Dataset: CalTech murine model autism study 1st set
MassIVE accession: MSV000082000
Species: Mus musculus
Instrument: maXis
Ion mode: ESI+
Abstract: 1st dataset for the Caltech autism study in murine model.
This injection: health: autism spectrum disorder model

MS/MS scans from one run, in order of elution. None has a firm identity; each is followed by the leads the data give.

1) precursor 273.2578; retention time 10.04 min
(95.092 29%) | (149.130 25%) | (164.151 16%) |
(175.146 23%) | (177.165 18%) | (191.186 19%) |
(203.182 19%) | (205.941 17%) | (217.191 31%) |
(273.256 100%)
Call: Tentative composition C20H33+. Much of the strong signal is not assigned to this ion.

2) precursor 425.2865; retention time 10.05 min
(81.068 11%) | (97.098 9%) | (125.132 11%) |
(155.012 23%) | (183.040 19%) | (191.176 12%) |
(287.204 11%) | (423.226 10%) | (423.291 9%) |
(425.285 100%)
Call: Tentative composition C22H42NaO6+. Another ion of the same compound would help confirm this.

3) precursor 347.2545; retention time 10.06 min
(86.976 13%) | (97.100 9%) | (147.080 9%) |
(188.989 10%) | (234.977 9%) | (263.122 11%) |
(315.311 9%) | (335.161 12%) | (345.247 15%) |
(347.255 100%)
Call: Tentative composition C20H36NaO3+. Another ion of the same compound would help confirm this.

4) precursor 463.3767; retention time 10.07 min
(95.083 8%) | (163.111 8%) C11H15O+ | (165.091 61%) C10H13O2+ |
(177.092 12%) | (203.103 10%) | (205.123 9%) |
(407.229 8%) | (427.356 100%) C29H47O2+ | (428.350 9%) |
(445.365 16%) C29H49O3+
Call: Likely formula C29H50O4 ([M+H]+, ion C29H51O4+). (p = 0.77)

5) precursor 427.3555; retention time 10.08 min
(109.102 8%) | (135.080 13%) C9H11O+ | (151.074 62%) C9H11O2+ |
(165.090 85%) C10H13O2+ | (177.092 8%) | (191.106 17%) C12H15O2+ |
(215.139 9%) | (425.291 33%) | (425.339 10%) |
(427.356 100%) C29H47O2+ (precursor)
Call: Likely formula C29H46O2 ([M+H]+, ion C29H47O2+). Likely class: Prenol lipids. (p = 0.76).
Structure candidates for C29H46O2 [M+H]+, most likely first: CC(C)=CCCC(C)=CCCC(C)CCCC1(C)CCc2c(C)c(O)c(C)c(C)c2O1 0.21; CCCCCC=CCC=CCCCCCCCC1(C)CCc2cc(O)c(C)c(C)c2O1 0.16; Cc1c(C)c2c(c(C)c1O)CCC(C)(CCCC(C)CC=CC(C)C=CCC(C)C)O2 0.07; C=CC(C(C)CCC=C(C)CCCC(C)C)C1(C)CCc2c(C)c(O)c(C)c(C)c2O1 0.04; not listed 0.52

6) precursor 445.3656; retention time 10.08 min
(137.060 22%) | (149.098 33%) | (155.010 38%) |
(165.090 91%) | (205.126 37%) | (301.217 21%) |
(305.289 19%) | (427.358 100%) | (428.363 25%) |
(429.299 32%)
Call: Tentative composition C29H49O3+. Much of the strong signal is not assigned to this ion.

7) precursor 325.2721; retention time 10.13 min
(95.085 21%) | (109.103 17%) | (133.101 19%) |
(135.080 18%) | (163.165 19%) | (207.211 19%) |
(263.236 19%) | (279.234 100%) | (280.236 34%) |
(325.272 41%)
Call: Tentative composition C20H37O3+. This scan alone may not settle the call.

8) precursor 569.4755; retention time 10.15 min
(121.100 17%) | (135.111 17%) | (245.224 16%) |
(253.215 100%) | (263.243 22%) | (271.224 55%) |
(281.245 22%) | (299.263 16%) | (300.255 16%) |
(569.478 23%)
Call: Small ions: 121.100 C9H13+. No formula scored well. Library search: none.

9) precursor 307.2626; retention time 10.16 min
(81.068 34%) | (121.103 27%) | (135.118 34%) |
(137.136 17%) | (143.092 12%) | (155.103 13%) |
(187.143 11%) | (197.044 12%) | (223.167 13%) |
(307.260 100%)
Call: No formula scored well. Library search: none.

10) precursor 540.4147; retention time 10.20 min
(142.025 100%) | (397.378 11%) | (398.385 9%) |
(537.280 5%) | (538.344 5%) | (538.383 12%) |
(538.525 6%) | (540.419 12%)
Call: Tentative formulas, best first: C33H54N3O3+, score 0.09. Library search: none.

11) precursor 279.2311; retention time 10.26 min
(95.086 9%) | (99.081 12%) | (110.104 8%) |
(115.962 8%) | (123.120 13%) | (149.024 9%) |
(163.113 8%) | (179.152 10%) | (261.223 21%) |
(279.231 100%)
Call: Likely formula C18H30O2 ([M+H]+, ion C18H31O2+).

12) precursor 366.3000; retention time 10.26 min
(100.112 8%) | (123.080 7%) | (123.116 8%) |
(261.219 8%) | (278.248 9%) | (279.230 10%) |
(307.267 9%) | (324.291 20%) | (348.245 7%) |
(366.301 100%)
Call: Tentative composition C22H40NO3+.

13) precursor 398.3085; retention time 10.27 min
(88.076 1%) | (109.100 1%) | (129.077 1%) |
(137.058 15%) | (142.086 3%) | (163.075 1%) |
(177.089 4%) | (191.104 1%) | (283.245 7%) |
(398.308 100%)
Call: Small ions: 142.086 C7H12NO2+, 88.076 C4H10NO+. No formula scored well. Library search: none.

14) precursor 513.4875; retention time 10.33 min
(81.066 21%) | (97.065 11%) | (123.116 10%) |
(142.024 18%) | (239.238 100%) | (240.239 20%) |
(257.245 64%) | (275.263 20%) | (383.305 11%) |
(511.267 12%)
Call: Tentative composition C32H65O4+. Much of the strong signal is not assigned to this ion.

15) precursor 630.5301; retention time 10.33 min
(217.193 43%) C16H25+ | (235.205 40%) C16H27O+ | (253.215 58%) C16H29O2+ |
(279.231 99%) C18H31O2+ | (297.242 85%) C18H33O3+ | (299.256 100%) C18H35O3+ |
(315.251 74%) C18H35O4+ | (337.233 57%) | (595.494 52%) C36H67O6+ |
(613.506 43%) C36H69O7+
Call: Tentative composition C36H72NO7+.

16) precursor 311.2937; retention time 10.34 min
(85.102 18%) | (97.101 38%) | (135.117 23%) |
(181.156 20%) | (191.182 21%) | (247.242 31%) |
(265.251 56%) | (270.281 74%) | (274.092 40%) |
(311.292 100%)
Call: Composition C20H39O2+; not identified further.

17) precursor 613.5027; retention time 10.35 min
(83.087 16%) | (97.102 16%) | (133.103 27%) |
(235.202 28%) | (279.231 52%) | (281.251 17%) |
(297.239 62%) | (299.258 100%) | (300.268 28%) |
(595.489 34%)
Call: Tentative composition C36H69O7+. Another ion of the same compound would help confirm this.

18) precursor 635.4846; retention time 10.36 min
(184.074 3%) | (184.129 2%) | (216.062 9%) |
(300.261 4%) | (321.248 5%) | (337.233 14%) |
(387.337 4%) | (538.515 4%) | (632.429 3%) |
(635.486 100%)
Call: Tentative composition C36H68NaO7+.

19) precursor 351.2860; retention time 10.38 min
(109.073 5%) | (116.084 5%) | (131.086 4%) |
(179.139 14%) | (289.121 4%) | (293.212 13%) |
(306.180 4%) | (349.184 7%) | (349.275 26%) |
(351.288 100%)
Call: Composition C20H40NaO3+; not identified further. Another ion of the same compound would help confirm this.

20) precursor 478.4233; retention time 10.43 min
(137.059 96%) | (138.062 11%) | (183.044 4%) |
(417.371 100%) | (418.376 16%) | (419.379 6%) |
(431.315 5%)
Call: Tentative formulas, best first: C30H56NO3+, score 0.66. The first would be C30H55NO3 as [M+H]+. Under C30H56NO3+: assigned ions: 417.371 C28H49O2+, 137.059 C8H9O2+. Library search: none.

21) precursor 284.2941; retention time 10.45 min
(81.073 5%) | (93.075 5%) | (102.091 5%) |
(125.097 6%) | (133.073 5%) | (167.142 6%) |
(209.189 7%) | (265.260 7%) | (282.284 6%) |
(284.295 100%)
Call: Tentative composition C18H38NO+.

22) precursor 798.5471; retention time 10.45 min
(184.073 12%) C5H15NO4P+ | (326.307 9%) | (520.511 10%) |
(536.502 14%) C34H66NO3+ | (537.503 12%) C38H65O+ | (538.519 100%) C34H68NO3+ |
(539.523 41%) | (540.527 9%) | (640.626 8%) |
(798.550 8%) C40H81NO12P+ (precursor)
Call: Likely the lipid PI-Cer 34:0;O3 (C40H80NO12P, [M+H]+). (p = 0.73)

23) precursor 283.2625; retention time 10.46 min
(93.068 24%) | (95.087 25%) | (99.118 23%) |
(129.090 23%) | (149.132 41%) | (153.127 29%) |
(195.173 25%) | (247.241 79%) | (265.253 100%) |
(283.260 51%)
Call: Neutral losses: H2O to 265.253, 2 H2O to 247.241. Tentative formulas, best first: C18H35O2+, score 0.82. The first would be C18H34O2 as [M+H]+. Under C18H35O2+: fragments: 265.253 C18H33O+, 247.241 C18H31+, 153.127 C10H17O+, 149.132 C11H17+, 129.090 C7H13O2+. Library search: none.

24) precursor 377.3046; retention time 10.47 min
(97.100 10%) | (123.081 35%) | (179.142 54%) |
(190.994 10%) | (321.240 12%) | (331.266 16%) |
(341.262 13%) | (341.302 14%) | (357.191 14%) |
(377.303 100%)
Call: Composition C24H41O3+; not identified further.

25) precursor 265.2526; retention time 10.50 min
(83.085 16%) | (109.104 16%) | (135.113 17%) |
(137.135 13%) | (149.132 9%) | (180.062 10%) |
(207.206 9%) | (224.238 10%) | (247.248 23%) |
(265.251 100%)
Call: Tentative composition C18H33O+.

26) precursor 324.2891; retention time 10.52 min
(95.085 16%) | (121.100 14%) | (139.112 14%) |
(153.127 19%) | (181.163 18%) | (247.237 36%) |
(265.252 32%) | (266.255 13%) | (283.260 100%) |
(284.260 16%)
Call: Tentative composition C20H38NO2+.

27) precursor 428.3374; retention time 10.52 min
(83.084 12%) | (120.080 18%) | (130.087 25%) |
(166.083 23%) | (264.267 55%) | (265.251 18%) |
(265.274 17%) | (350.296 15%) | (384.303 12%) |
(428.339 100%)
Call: Small ions: 130.087 C6H12NO2+, 120.080 C8H10N+. Possible markers: 120.080 (phenylalanine immonium). Tentative formulas, best first: C24H46NO5+, score 0.38. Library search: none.

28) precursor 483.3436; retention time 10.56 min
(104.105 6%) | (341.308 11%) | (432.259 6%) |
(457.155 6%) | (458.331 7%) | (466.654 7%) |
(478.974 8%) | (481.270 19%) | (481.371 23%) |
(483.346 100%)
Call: No formula scored well. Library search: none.

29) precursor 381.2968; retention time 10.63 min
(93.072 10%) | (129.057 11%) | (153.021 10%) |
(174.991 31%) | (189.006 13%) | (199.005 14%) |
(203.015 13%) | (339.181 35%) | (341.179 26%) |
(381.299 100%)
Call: No formula scored well. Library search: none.

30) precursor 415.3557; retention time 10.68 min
(151.075 100%) C9H11O2+ | (152.079 6%) | (177.088 8%) |
(191.106 27%) C12H15O2+ | (192.108 9%) | (205.120 7%) |
(413.337 13%) | (413.376 4%) | (415.357 9%) C28H47O2+ (precursor)
Call: Tentative composition C28H47O2+. This scan alone may not settle the call. (p = 0.81).
Structure candidates for C28H46O2 [M+H]+, most likely first: CC(=CCCC1(C)CCc2cc(O)c(C)c(C)c2O1)CCCC(C)CCCC(C)C 0.08; CC(=CCCC(C)CCCC1(C)CCc2cc(O)c(C)c(C)c2O1)CCCC(C)C 0.07; CC(C)=CCCC(C)CCCC(C)CCCC1(C)CCc2c(C)c(O)cc(C)c2O1 0.06; CC(C)=CCCC(C)CCCC(C)CCCC1(C)CCc2cc(O)c(C)c(C)c2O1 0.06; CC(=CCCC(C)CCCC1(C)CCc2c(C)c(O)cc(C)c2O1)CCCC(C)C 0.06; not listed 0.67

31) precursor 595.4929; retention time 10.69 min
(137.137 11%) | (147.117 10%) C11H15+ | (161.129 12%) |
(243.209 11%) C18H27+ | (261.222 35%) C18H29O+ | (263.236 14%) C18H31O+ |
(279.230 100%) C18H31O2+ | (281.252 16%) | (297.244 25%) |
(593.472 11%)
Call: Likely formula C36H66O6 ([M+H]+, ion C36H67O6+). (p = 0.72)

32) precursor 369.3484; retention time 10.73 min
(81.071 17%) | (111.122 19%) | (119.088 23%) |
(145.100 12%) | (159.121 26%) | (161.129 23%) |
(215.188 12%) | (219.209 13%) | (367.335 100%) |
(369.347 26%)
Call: No formula scored well. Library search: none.

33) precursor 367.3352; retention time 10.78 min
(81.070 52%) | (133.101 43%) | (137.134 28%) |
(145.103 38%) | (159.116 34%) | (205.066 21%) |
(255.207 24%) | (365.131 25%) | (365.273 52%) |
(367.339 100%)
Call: Small ions: 159.116 C12H15+, 133.101 C10H13+, 81.070 C6H9+. No formula scored well. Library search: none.

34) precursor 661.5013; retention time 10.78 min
(279.230 9%) C16H32NaO2+ | (337.236 90%) | (338.239 25%) |
(347.256 25%) | (658.468 4%) | (661.499 100%) C38H70NaO7+ (precursor)
Call: Tentative composition C38H70NaO7+. Another ion of the same compound would help confirm this. (p = 0.77)
